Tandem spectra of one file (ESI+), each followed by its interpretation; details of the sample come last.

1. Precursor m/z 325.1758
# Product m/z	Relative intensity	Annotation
325.1753	100	precursor
310.1518	36	C15H22N2O5+•
307.1707	3
307.1311	5
295.1284	2	C14H19N2O5+
293.1482	2
293.1205	2
289.1560	1
289.1212	1
280.1154	2
279.1359	3
275.1034	2
266.1620	33	C14H22N2O3+•
265.1572	2
265.1205	2
263.1777	1
262.1090	1
261.1240	2	C14H17N2O3+
252.1442	1
251.1386	25	C13H19N2O3+
251.1038	1
247.1094	1
246.1134	1
235.1460	1
234.1129	1
233.1299	1
218.1179	1	C13H16NO2+
210.1598	3
196.0973	1
191.0819	2	C10H11N2O2+
179.1181	1
171.0896	1
142.0979	1
131.1181	1
124.0759	1	C7H10NO+
114.0917	1
Likely formula C16H24N2O5 ([M+H]+, ion C16H25N2O5+). Estimated probability 0.84. Retention time: 4.1 min.
Ranked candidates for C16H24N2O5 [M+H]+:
COC1=C(NC2=CCCCC2)CC(O)(CO)CC1=NCC(=O)O (in silico), p=0.15
none of these, p=0.85

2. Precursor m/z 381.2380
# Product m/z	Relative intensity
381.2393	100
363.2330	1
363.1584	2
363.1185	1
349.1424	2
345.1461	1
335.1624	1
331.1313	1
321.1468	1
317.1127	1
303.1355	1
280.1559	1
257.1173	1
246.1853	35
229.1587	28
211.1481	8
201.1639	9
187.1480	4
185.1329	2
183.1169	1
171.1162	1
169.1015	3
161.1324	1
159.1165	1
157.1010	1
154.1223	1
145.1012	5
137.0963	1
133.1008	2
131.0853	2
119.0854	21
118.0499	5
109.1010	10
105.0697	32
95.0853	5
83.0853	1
Candidate ion formulas, none certain: C20H33N2O5+ (87% of fragment height). The first would be C20H32N2O5 as [M+H]+. Assuming C20H33N2O5+: fragments: 246.1853 C16H24NO+, 229.1587 C16H21O+, 201.1639 C15H21+, 187.1480 C14H19+, 185.1329 C14H17+, 169.1015 C13H13+, 145.1012 C11H13+, 133.1008 C10H13+, 131.0853 C10H11+, 119.0854 C9H11+, 118.0499 C4H8NO3+, 109.1010 C8H13+, 105.0697 C8H9+, 95.0853 C7H11+. Retention time: 4.1 min.

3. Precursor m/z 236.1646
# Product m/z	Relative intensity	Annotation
236.1642	100	precursor
218.1537	19	C14H20NO+
218.1179	6
218.0800	3
208.1689	1	C13H22NO+
208.1326	1
208.0966	2
204.1387	1	C13H18NO+
204.1017	10
194.1534	1
194.0797	1
190.1221	4	C12H16NO+
190.0851	2
180.1017	1	C10H14NO2+
176.1431	1	C12H18N+
176.1063	1	C11H14NO+
176.0702	1
176.0332	1
164.1072	1	C10H14NO+
162.0905	1	C10H12NO+
162.0540	1
152.1064	1	C9H14NO+
150.0910	1
148.0756	1
146.0598	1
120.0806	1	C8H10N+
119.0855	1	C9H11+
114.0912	2	C6H12NO+
105.0334	3	C7H5O+
96.0806	1	C6H10N+
Likely formula C14H21NO2 ([M+H]+, ion C14H22NO2+). Estimated probability 0.75. Retention time: 4.2 min.

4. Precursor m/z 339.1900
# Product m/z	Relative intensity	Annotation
339.1919	100	precursor
324.1680	71	C16H24N2O5+•
322.1305	1
321.1830	3
321.1449	6
321.1108	2
309.1448	8	C15H21N2O5+
307.1671	1
307.1301	4
303.1335	1
294.1345	2
293.1500	5	C15H21N2O4+
293.1141	2
289.1182	1
279.1348	3	C14H19N2O4+
279.1002	1
276.1244	2
275.1035	2
265.1547	9	C14H21N2O3+
265.1189	2
264.1444	2
261.1241	2
261.0876	1
255.0990	1
251.1392	32	C13H19N2O3+
247.1115	1
241.1212	1
234.1151	2
232.0995	1
229.0942	1
220.0982	1
215.0718	1
208.0994	1
204.1382	3	C13H18NO+
187.1111	3	C13H15O+
145.1044	2
Tentative composition C17H27N2O5+. Estimated probability 0.79. Retention time: 4.4 min.

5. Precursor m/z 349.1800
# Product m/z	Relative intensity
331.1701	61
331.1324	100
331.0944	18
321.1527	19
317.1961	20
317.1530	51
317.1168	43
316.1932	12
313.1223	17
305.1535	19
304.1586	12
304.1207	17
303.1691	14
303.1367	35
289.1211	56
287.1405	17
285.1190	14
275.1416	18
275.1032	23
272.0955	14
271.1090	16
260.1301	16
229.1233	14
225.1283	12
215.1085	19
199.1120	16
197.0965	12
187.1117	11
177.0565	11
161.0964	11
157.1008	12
Likely metal adduct ion. Estimated probability 0.56. Retention time: 4.6 min.

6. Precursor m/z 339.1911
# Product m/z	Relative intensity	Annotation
339.1917	100	precursor
324.1677	62	C16H24N2O5+•
321.1843	3
321.1456	9
321.1090	3
309.1442	6	C15H21N2O5+
307.1659	2
307.1301	8
303.1355	2
303.0961	2
295.1655	2
294.1354	2
293.1505	5	C15H21N2O4+
293.1150	2
292.1424	1
289.1189	2
279.1350	5
279.0992	2
278.1375	1
276.1228	2
275.1381	2
275.1013	2
265.1545	10	C14H21N2O3+
264.1462	2
261.1233	3	C14H17N2O3+
255.0982	1
251.1389	29	C13H19N2O3+
247.1098	1
237.1261	2
234.1124	2
220.0961	1
204.1374	4	C13H18NO+
189.0908	2
187.1113	3	C13H15O+
159.1174	1
124.0748	1
Tentative composition C17H27N2O5+. Estimated probability 0.79. Retention time: 4.2 min.

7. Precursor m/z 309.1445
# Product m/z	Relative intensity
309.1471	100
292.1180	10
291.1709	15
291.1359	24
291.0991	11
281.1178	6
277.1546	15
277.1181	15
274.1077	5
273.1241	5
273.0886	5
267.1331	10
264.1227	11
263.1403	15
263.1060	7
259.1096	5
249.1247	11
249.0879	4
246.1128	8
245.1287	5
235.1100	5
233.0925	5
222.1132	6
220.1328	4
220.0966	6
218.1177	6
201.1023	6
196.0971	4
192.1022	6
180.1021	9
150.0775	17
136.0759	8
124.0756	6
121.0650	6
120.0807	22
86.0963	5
Precursor loses NH3 to 292.1180, CH4O to 277.1181, C2H2O to 267.1331, CH3NO to 264.1227. By mass alone: 150.0775 C6H8N5+, 136.0759 C8H10NO+, 124.0756 C7H10NO+, 121.0650 C8H9O+, 120.0807 C8H10N+, 86.0963 C5H12N+. Retention time: 4.5 min.

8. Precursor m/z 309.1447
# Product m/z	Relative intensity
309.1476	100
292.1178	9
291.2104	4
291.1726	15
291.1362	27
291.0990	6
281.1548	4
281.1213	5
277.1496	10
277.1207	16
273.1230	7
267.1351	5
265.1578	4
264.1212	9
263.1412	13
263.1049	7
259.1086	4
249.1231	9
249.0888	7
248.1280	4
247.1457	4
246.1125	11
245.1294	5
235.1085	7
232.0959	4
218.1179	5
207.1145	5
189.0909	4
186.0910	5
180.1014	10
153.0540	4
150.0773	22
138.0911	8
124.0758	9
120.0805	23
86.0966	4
Precursor loses NH3 to 292.1178, 2 H2O to 273.1230, C2H4O2 to 249.1231, C5H7NO3 to 180.1014. By mass alone: 150.0773 C6H8N5+, 138.0911 C8H12NO+, 124.0758 C7H10NO+, 120.0805 C8H10N+, 86.0966 C5H12N+. Retention time: 4.3 min.

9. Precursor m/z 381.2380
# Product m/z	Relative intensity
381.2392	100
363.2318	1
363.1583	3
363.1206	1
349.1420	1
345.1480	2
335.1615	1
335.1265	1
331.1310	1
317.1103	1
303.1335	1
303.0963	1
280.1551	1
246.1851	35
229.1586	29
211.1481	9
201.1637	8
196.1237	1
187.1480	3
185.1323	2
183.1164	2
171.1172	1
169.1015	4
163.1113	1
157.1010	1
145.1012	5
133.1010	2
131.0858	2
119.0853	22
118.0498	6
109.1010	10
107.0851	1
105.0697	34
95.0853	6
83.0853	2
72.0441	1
Candidate ion formulas, none certain: C20H33N2O5+ (86% of fragment height). The first would be C20H32N2O5 as [M+H]+. Assuming C20H33N2O5+: fragments: 246.1851 C16H24NO+, 229.1586 C16H21O+, 201.1637 C15H21+, 187.1480 C14H19+, 185.1323 C14H17+, 183.1164 C14H15+, 169.1015 C13H13+, 145.1012 C11H13+, 133.1010 C10H13+, 131.0858 C10H11+, 119.0853 C9H11+, 118.0498 C4H8NO3+, 109.1010 C8H13+, 105.0697 C8H9+, 95.0853 C7H11+, 83.0853 C6H11+. Retention time: 4.1 min.

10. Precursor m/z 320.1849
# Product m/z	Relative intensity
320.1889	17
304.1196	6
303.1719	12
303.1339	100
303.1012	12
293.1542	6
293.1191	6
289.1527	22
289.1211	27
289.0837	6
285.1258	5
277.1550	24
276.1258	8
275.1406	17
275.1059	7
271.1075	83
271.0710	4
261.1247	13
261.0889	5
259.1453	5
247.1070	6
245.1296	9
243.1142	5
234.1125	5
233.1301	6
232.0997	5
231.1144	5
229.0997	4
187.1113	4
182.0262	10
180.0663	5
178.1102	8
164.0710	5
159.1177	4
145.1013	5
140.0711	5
Likely metal adduct ion. Estimated probability 0.55. Retention time: 3.9 min.

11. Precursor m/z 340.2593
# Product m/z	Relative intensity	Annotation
340.2596	67	precursor
325.1713	3
323.2530	13
322.2492	100	C18H32N3O2+
280.1556	1
252.1431	1
228.1766	3
228.1637	2
227.1756	32	C12H23N2O2+
226.1917	11	C12H24N3O+
210.1682	5
210.1494	1
209.1650	57	C12H21N2O+
208.1807	1
115.0754	1
114.0913	16	C6H12NO+
113.1073	4	C6H13N2+
96.0807	9	C6H10N+
88.0392	1
[M+H]+ of C18H33N3O3, probably O=C1CCCCCNC(=O)CCCCCNC(=O)CCCCCN1. Likely class: Lactams. Estimated probability 0.75. Retention time: 4.5 min.
Ranked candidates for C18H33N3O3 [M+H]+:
O=C1CCCCCNC(=O)CCCCCNC(=O)CCCCCN1, p=0.75
none of these, p=0.25

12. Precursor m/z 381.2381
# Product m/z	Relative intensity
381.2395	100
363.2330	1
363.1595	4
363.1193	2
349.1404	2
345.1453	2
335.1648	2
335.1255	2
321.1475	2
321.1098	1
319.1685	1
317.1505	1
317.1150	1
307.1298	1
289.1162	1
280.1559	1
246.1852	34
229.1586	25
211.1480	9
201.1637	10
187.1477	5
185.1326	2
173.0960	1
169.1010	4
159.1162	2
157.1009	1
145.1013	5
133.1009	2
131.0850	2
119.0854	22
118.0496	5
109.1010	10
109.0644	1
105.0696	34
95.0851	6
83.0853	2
Candidate ion formulas, none certain: C20H33N2O5+ (80% of fragment height). The first would be C20H32N2O5 as [M+H]+. Assuming C20H33N2O5+: fragments: 246.1852 C16H24NO+, 229.1586 C16H21O+, 201.1637 C15H21+, 187.1477 C14H19+, 185.1326 C14H17+, 169.1010 C13H13+, 159.1162 C12H15+, 145.1013 C11H13+, 133.1009 C10H13+, 131.0850 C10H11+, 119.0854 C9H11+, 118.0496 C4H8NO3+, 109.1010 C8H13+, 105.0696 C8H9+, 95.0851 C7H11+, 83.0853 C6H11+. Retention time: 4.0 min.

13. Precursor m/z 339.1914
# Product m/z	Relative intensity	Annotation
339.1916	100	precursor
324.1678	58	C16H24N2O5+•
322.1295	2
321.1835	3
321.1461	9
321.1090	3
309.1441	8	C15H21N2O5+
307.1682	2
307.1304	9
303.1339	2
303.0981	1
294.1346	2
293.1507	6
293.1149	2
289.1201	3
280.1180	2
279.1316	4
276.1239	2
276.0840	1
275.1387	2
275.1049	2
265.1548	9	C14H21N2O3+
264.1456	1
262.1074	2
261.1240	2
251.1392	34	C13H19N2O3+
250.1071	2
229.0934	2
204.1383	4	C13H18NO+
187.1115	4	C13H15O+
178.0849	1
173.0944	1
151.0751	1
145.1007	2
124.0751	2
105.0693	2
Tentative composition C17H27N2O5+. Estimated probability 0.79. Retention time: 4.2 min.

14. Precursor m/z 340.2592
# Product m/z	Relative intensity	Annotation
340.2592	65	precursor
325.1708	5
324.1675	9
322.2492	100	C18H32N3O2+
322.1291	3
309.1450	1
290.1030	1
280.1552	5
276.1226	1
262.1446	1
262.1088	2
252.1428	2
251.1394	4
248.1262	1
228.1592	2
227.1755	28	C12H23N2O2+
226.1915	9	C12H24N3O+
220.1332	1
210.1492	1
209.1650	49	C12H21N2O+
208.1810	1
202.1228	1
114.0913	13	C6H12NO+
113.1073	4
102.0546	1
96.0807	7	C6H10N+
88.0391	3
[M+H]+ of C18H33N3O3, probably O=C1CCCCCNC(=O)CCCCCNC(=O)CCCCCN1. Estimated probability 0.72. Retention time: 4.4 min.
Ranked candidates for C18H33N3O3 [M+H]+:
O=C1CCCCCNC(=O)CCCCCNC(=O)CCCCCN1, p=0.72
none of these, p=0.28

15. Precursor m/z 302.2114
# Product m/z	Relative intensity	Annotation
302.2131	100	precursor
284.1896	1
274.1063	1
266.1759	1
256.0967	1
242.1182	1
229.1823	6	C16H23N+•
214.1595	1	C15H20N+
153.0547	1
148.0617	1
99.0801	1	C6H11O+
99.0438	1	C5H7O2+
Tentative composition C19H28NO2+. Estimated probability 0.74. Retention time: 4.0 min.

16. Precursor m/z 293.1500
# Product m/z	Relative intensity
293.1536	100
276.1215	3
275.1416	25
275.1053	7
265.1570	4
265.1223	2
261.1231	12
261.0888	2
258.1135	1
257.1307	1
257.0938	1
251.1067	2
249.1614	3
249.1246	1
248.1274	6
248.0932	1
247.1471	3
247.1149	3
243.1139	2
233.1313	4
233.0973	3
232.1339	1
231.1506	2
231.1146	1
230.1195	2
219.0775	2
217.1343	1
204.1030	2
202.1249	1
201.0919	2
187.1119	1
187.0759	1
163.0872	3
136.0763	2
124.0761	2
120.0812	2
Precursor loses CH4O to 261.1231, CH3NO to 248.1274. By mass alone: 124.0761 C7H10NO+, 120.0812 C8H10N+. Retention time: 3.9 min.

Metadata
Source given for the study: environmental samples
Mass spectrometer: Q Exactive
Preparation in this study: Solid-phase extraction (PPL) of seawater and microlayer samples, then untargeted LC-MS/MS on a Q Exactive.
Extract: solid-phase extraction (PPL)
Material: total organic matter
Setting: seaspray mesocosm
Study: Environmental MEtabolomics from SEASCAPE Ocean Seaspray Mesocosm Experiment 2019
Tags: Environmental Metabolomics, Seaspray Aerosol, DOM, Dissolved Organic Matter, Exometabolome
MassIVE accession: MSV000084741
